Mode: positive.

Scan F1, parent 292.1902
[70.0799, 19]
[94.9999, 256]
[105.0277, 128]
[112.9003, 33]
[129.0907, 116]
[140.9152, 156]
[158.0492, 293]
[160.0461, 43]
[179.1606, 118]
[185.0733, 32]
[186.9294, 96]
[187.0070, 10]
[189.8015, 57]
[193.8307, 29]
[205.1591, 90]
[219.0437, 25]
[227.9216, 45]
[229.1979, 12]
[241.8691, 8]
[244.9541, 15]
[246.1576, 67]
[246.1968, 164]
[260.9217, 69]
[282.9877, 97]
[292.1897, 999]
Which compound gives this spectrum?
Tentative composition C15H27NNaO3+. This ion alone may not settle the call. RT 14.4 min.

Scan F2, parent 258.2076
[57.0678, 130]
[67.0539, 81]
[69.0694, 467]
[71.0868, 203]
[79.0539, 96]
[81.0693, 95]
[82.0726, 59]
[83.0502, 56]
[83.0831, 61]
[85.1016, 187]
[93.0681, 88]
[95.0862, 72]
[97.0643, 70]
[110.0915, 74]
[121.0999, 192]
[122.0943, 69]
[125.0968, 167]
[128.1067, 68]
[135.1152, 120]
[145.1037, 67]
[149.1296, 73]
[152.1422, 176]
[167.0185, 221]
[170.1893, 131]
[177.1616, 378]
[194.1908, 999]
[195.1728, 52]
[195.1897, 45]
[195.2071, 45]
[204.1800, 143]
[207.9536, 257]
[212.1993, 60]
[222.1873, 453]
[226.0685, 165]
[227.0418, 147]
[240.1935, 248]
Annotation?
Ion formula C14H28NO3+; adduct and structure open. RT 14.0 min.

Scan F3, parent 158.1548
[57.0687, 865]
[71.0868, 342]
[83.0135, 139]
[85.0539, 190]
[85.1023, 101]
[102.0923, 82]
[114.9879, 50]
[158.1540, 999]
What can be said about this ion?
Ion formula C9H20NO+; adduct and structure open. This scan alone may not settle the call. RT 13.8 min.

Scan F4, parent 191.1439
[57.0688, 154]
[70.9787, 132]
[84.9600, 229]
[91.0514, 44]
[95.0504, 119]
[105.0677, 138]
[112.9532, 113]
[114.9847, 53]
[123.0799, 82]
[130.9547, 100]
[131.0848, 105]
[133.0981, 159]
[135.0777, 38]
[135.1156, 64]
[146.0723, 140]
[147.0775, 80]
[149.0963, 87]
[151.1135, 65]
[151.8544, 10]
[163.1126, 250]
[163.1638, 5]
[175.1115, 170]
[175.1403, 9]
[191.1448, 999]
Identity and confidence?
Ion C13H19O+, likely [M+H]+ of C13H18O; structure open. RT 14.2 min.

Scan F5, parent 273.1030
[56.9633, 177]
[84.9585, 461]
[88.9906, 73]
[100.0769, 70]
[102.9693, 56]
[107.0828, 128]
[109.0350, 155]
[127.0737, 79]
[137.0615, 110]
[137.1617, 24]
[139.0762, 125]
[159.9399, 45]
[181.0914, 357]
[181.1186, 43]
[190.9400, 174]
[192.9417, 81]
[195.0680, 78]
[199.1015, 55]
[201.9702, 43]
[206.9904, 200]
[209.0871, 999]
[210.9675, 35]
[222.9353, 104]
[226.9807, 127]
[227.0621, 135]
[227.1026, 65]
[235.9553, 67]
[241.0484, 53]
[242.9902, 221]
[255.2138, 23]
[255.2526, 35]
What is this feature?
Precursor loses CH2O2 + H2O to 209.0871. No formula scored well. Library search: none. RT 14.2 min.

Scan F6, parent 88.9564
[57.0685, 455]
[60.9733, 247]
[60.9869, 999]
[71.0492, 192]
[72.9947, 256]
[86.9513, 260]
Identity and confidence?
Reads as inorganic or metal-containing ion. RT 14.3 min.

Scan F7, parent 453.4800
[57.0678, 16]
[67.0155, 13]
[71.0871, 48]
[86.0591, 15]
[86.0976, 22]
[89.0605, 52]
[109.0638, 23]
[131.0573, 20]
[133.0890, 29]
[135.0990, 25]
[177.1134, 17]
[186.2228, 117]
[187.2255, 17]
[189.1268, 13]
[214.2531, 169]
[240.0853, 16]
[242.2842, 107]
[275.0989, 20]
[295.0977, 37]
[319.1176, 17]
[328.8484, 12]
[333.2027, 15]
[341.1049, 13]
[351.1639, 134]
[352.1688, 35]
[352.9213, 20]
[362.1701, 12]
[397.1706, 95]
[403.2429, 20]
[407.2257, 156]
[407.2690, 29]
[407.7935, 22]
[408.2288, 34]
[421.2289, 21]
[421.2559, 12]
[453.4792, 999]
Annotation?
No formula scored well. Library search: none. RT 14.5 min.

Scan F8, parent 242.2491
[56.0508, 110] "C3H6N+ loss of C12H26O"
[57.0730, 27]
[68.9788, 27]
[83.0846, 51] "C6H11+ loss of C9H21NO"
[84.9596, 90]
[88.0762, 999] "C4H10NO+ loss of C11H22"
[95.0843, 42]
[101.9473, 28]
[128.9610, 24]
[148.9864, 23]
[166.9387, 40]
[170.9437, 20]
[183.0642, 25]
[190.9421, 22]
[192.9376, 72]
[242.2488, 477] "C15H32NO+ precursor"
Identity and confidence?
Ion C15H32NO+, likely [M+H]+ of C15H31NO; structure open. This scan alone may not settle the call. RT 14.0 min.
Ranked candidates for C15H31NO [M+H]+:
- N-(9-methyldecyl)butanamide, CCCC(=O)NCCCCCCCCC(C)C: 0.05
- Pentadecanamide, CCCCCCCCCCCCCCC(N)=O: 0.05
- not listed: 0.90

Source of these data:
Source: Mus musculus
Mass spectrometer: 6545 Q-TOF LC/MS
Health: healthy
Latitude and longitude as deposited: 40.00 N, 83.02 W
Extract: chloroform-methanol-water (1:3:1)
Treatment: untreated control
Material: bronchoalveolar lavage fluid
Dataset: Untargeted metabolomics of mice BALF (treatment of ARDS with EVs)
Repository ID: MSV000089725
